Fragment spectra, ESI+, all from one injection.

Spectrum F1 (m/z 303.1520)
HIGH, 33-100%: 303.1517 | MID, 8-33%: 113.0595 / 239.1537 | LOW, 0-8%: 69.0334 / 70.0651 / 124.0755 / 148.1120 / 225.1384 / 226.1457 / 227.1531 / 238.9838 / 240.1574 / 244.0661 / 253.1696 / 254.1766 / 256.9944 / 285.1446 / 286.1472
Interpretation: Low-mass fragments fit 148.1120 C10H14N+, 124.0755 C7H10NO+, 70.0651 C4H8N+, 69.0334 C4H5O+. Observed at 2.8 min.

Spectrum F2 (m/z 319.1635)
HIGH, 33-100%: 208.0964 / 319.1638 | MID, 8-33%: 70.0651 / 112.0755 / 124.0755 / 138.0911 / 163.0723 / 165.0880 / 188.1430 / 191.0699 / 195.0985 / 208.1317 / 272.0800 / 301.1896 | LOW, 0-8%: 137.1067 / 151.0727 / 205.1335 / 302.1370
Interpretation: Precursor loses NH3 to 302.1370. Low-mass fragments fit 138.0911 C8H12NO+, 137.1067 C8H13N2+, 124.0755 C7H10NO+, 112.0755 C6H10NO+, 70.0651 C4H8N+. Commonly read as 70.0651 (proline immonium), though other structures fit. Observed at 2.8 min.

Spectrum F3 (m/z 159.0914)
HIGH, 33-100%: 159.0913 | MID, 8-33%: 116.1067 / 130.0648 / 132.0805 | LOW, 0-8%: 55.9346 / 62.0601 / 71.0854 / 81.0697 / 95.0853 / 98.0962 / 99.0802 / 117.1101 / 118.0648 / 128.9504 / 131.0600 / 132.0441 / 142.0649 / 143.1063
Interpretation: Ion C10H11N2+, likely [M+H]+ of C10H10N2; structure open. Observed at 2.6 min.

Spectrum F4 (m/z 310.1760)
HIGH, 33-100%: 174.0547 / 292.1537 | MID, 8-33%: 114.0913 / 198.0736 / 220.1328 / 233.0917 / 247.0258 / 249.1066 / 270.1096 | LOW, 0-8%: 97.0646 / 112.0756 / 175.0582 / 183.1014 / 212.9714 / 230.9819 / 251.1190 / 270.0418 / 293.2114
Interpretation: Low-mass fragments fit 114.0913 C6H12NO+, 112.0756 C6H10NO+, 97.0646 C6H9O+. Observed at 2.9 min.

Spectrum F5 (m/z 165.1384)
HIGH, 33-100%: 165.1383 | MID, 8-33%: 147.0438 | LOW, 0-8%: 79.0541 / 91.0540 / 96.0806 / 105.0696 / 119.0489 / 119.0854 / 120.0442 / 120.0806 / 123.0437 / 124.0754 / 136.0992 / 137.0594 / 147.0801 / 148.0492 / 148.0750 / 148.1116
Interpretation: Tentative composition C10H17N2+. Observed at 2.8 min.

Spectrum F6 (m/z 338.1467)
HIGH, 33-100%: 279.1100 [C15H16N2NaO2+ (loss of C2H5NO)] / 338.1462 [C17H21N3NaO3+ (precursor)] | MID, 8-33%: 108.0418 [C4H7NNaO+] / 228.0863 [C11H13N2NaO2+•] / 229.0939 [C11H14N2NaO2+] | LOW, 0-8%: 121.0646 [C8H9O+] / 132.0418 / 133.0496 / 148.0754 [C9H10NO+] / 168.0417 [C9H7NNaO+] / 169.0495 / 226.9507 / 238.0833 [C13H13NNaO2+] / 240.9664 / 279.1461 [C16H20N2NaO+ (loss of CHNO2)] / 280.1132 / 297.1204 [C15H18N2NaO3+ (loss of C2H3N)] / 306.1129
Interpretation: Tentative composition C17H21N3NaO3+. Estimated probability 0.59. Observed at 3.0 min.

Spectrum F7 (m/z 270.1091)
HIGH, 33-100%: 270.1092 [C14H17NNaO3+ (precursor)] | MID, 8-33%: 229.0940 | LOW, 0-8%: 81.0697 [C6H9+] / 95.0854 [C7H11+] / 112.0756 [C6H10NO+] / 123.1166 [C9H15+] / 134.0573 [C6H9NNaO+] / 144.0806 [C10H10N+] / 152.1065 [C9H14NO+] / 160.0753 [C10H10NO+] / 165.0885 [C8H14NaO2+] / 177.0545 [C10H9O3+ (loss of C4H8NNa)] / 178.1225 [C11H16NO+ (loss of C3HNaO2)] / 210.1121 [C11H16NO3+ (loss of C3HNa)] / 228.0689 / 228.1044 / 253.0969 / 253.1329
Interpretation: Ion C14H17NNaO3+, likely [M+Na]+ of C14H17NO3; structure open. Another ion of the same compound would help confirm this. Estimated probability 0.83. Observed at 2.8 min.

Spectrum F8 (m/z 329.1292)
HIGH, 33-100%: 163.1226 [C10H15N2+] / 329.1282 [C16H22N2NaO2S+ (precursor)] | MID, 8-33%: 133.0496 / 190.0294 [C8H9NNaOS+] / 207.0321 [C8H10NNaO2S+•] / 218.0606 [C10H13NNaOS+] / 220.0764 [C10H15NNaOS+] | LOW, 0-8%: 116.1068 [C6H14NO+] / 134.0577 [C6H9NNaO+] / 164.1261 / 191.1536 [C12H19N2+] / 193.1331 [C11H17N2O+] / 200.0503 [C10H11NNaS+] / 202.0656 [C10H13NNaS+] / 202.0858 / 207.1492 [C12H19N2O+] / 219.0672 / 240.1044 [C12H18NO2S+ (loss of C4H4NNa)]
Interpretation: Tentative composition C16H22N2NaO2S+. Another ion of the same compound would help confirm this. Estimated probability 0.60. Observed at 2.9 min.

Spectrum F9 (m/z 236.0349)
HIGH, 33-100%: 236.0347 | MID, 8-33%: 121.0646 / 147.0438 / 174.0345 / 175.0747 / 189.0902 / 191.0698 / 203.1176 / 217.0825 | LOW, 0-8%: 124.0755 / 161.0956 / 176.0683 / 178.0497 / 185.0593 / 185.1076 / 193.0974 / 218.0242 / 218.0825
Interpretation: Tentative composition C9H11NNaO3S+. Another ion of the same compound would help confirm this. Observed at 2.5 min.

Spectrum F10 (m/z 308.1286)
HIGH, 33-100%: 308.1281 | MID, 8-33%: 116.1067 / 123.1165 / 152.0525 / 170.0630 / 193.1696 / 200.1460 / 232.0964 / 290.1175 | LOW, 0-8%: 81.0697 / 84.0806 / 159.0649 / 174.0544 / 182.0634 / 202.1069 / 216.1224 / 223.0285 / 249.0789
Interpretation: Precursor loses H2O to 290.1175. Low-mass fragments fit 159.0649 C7H11O4+, 123.1165 C9H15+, 116.1067 C6H14NO+, 84.0806 C5H10N+, 81.0697 C6H9+. Observed at 3.1 min.

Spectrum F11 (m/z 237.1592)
HIGH, 33-100%: 197.0804 / 219.1486 [C13H19N2O+ (loss of H2O)] | MID, 8-33%: 109.0646 [C7H9O+] / 137.0594 [C8H9O2+] / 178.0838 / 205.1331 [C12H17N2O+ (loss of CH4O)] / 237.1590 [C13H21N2O2+ (precursor)] | LOW, 0-8%: 81.0697 [C6H9+] / 133.0646 / 136.1118 [C9H14N+] / 151.0751 / 177.1018 / 219.1127 / 220.1518
Interpretation: Tentative composition C13H21N2O2+. Estimated probability 0.51. Observed at 2.7 min.

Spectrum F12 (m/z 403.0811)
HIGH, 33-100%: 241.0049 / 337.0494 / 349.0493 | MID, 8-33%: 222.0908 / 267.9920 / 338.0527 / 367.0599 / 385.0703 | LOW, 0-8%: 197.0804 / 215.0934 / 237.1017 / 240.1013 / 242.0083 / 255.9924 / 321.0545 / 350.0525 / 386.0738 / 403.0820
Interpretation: Likely metal adduct ion. Estimated probability 0.57. Observed at 2.7 min.

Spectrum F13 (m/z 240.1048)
HIGH, 33-100%: 136.1118 [C9H14N+] / 153.0543 / 169.0677 [C9H13OS+ (loss of C3H5NO)] / 180.1014 [C10H14NO2+ (loss of C2H4S)] / 197.0627 [C10H13O2S+ (loss of C2H5N)] / 198.1120 / 240.1031 [C12H18NO2S+ (precursor)] | MID, 8-33%: 69.0334 [C4H5O+] / 108.0805 [C7H10N+] / 127.0387 / 139.0750 [C8H11O2+] / 152.1066 [C9H14NO+ (loss of C3H4OS)] / 167.0699 / 181.0854 / 195.1129 / 222.0938 [C12H16NOS+ (loss of H2O)] / 222.1123 / 223.0962
Interpretation: Tentative composition C12H18NO2S+. Estimated probability 0.61. Observed at 2.7 min.

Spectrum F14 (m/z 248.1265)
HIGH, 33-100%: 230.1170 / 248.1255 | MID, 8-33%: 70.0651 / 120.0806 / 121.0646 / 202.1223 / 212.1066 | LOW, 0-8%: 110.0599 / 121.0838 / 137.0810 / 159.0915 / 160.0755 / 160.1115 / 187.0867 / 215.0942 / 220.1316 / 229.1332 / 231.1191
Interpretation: Precursor loses H2O to 230.1170, 2 H2O to 212.1066, CH2O2 to 202.1223. Low-mass fragments fit 160.1115 C11H14N+, 121.0646 C8H9O+, 120.0806 C8H10N+, 110.0599 C6H8NO+, 70.0651 C4H8N+. Observed at 3.1 min.

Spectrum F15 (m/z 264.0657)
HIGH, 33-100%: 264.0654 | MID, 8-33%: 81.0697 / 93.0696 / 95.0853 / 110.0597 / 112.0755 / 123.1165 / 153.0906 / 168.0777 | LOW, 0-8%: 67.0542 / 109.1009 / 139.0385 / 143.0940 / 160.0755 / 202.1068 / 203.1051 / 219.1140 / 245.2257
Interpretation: Low-mass fragments fit 139.0385 C7H7O3+, 112.0755 C6H10NO+, 110.0597 C6H8NO+, 81.0697 C6H9+, 67.0542 C5H7+. Observed at 2.8 min.

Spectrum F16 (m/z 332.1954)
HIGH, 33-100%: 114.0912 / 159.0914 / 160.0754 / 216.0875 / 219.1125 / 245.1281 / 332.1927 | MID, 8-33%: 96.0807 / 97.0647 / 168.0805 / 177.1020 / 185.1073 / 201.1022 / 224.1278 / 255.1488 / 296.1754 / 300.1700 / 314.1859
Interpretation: Formula candidates: C18H26N3O3+, score 0.73. The first would be C18H25N3O3 as [M+H]+. Assuming C18H26N3O3+: fragments: 314.1859 C18H24N3O2+, 300.1700 C17H22N3O2+, 296.1754 C18H22N3O+, 255.1488 C16H19N2O+, 245.1281 C14H17N2O2+, 224.1278 C12H18NO3+, 219.1125 C12H15N2O2+, 201.1022 C12H13N2O+, 185.1073 C12H13N2+, 177.1020 C10H13N2O+, 168.0805 C12H10N+, 160.0754 C10H10NO+, 159.0914 C10H11N2+, 114.0912 C6H12NO+, 97.0647 C6H9O+, 96.0807 C6H10N+. Precursor loses H2O to 314.1859, CH4O to 300.1700, 2 H2O to 296.1754. Observed at 3.0 min.

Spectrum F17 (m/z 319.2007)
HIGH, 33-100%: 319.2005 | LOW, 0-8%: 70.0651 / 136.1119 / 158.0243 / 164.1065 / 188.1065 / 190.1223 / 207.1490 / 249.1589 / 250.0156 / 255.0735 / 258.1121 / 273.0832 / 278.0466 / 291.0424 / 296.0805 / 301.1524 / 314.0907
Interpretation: Formula candidates: C18H27N2O3+, score 0.53. The first would be C18H26N2O3 as [M+H]+. Assuming C18H27N2O3+: fragments: 249.1589 C14H21N2O2+, 207.1490 C12H19N2O+, 190.1223 C12H16NO+, 188.1065 C12H14NO+, 164.1065 C10H14NO+, 136.1119 C9H14N+, 70.0651 C4H8N+. Observed at 2.5 min.

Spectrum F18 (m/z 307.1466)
HIGH, 33-100%: 196.0788 [C10H14NOS+] | MID, 8-33%: 136.0755 [C8H10NO+] / 154.1224 [C9H16NO+] / 178.0684 [C10H12NS+] / 180.1379 [C11H18NO+] | LOW, 0-8%: 110.0598 [C6H8NO+] / 112.0756 / 124.0755 / 136.1122 / 138.0912 [C8H12NO+] / 148.1116 / 154.0863 / 197.0820 / 198.1484 / 208.0961 / 261.1960 / 262.1439 / 289.1901
Interpretation: Ion C16H23N2O2S+, likely [M+H]+ of C16H22N2O2S; structure open. Estimated probability 0.80. Observed at 3.0 min.

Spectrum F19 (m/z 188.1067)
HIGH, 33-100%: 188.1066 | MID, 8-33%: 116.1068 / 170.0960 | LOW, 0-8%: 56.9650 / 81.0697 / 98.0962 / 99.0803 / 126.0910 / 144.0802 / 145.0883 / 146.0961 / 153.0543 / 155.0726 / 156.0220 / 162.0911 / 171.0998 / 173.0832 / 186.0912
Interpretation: Ion formula C12H14NO+; adduct and structure open. Observed at 2.5 min.

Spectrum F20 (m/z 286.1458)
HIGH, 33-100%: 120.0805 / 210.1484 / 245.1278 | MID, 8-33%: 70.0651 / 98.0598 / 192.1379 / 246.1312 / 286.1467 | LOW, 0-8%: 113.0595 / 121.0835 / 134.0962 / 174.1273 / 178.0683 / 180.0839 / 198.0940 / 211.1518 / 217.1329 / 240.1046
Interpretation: Low-mass fragments fit 120.0805 C8H10N+, 98.0598 C5H8NO+, 70.0651 C4H8N+. Commonly read as 120.0805 (phenylalanine immonium), 70.0651 (proline immonium), though other structures fit. Observed at 3.1 min.

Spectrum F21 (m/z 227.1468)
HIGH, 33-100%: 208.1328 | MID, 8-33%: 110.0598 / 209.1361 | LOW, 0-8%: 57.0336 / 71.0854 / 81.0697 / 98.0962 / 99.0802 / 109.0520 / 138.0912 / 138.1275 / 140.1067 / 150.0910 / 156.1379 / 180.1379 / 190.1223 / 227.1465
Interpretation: Ion C12H20NO3+, likely [M+H]+ of C12H19NO3; structure open. The selected precursor is its M+1 isotope peak. Estimated probability 0.72. Observed at 3.1 min.

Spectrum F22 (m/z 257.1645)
HIGH, 33-100%: 144.0805 [C10H10N+] / 257.1640 [C16H21N2O+ (precursor)] | MID, 8-33%: 114.0911 [C6H12NO+] / 198.0521 / 198.1120 | LOW, 0-8%: 102.0912 / 134.0962 [C9H12N+] / 137.1069 / 145.0840 / 151.0723 / 152.1066 [C9H14NO+] / 163.0723 / 165.0881 / 196.0965 / 197.0624 / 210.1120 / 238.1432 / 240.1040
Interpretation: Tentative composition C16H21N2O+. Estimated probability 0.63. Observed at 2.9 min.

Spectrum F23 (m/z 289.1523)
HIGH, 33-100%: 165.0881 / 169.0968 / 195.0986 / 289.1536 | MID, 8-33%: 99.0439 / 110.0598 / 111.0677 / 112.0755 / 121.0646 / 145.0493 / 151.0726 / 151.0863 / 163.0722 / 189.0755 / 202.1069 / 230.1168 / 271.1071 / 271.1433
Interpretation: Low-mass fragments fit 169.0968 C8H13N2O2+, 151.0863 C8H11N2O+, 121.0646 C8H9O+, 112.0755 C6H10NO+, 110.0598 C6H8NO+, 99.0439 C5H7O2+. Observed at 3.0 min.

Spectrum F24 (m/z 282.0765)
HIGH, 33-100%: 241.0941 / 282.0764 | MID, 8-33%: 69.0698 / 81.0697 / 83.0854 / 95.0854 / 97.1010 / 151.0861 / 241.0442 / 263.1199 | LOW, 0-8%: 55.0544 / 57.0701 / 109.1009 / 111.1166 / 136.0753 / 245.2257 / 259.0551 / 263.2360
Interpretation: Low-mass fragments fit 151.0861 C8H11N2O+, 81.0697 C6H9+, 69.0698 C5H9+, 57.0701 C4H9+, 55.0544 C4H7+. Observed at 2.7 min.

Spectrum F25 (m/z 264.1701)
HIGH, 33-100%: 159.0913 [C10H11N2+] / 160.0753 [C10H10NO+] / 177.1019 [C10H13N2O+ (loss of C4H9NO)] / 219.1123 [C12H15N2O2+ (loss of C2H7N)] | MID, 8-33%: 201.1019 [C12H13N2O+ (loss of C2H9NO)] | LOW, 0-8%: 81.0696 / 95.0853 / 109.1010 / 110.0598 / 139.0388 / 161.0788 / 168.0777 / 178.1057 / 203.1060 / 220.1157 / 246.1121
Interpretation: Tentative composition C14H22N3O2+. Estimated probability 0.58. Observed at 2.6 min.

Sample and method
Sample origin: Alternaria
Instrument: Q Exactive
Sample: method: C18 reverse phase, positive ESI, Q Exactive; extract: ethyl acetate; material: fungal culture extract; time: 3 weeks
Data set: Chemical and Genetic Fungal Diversity
MassIVE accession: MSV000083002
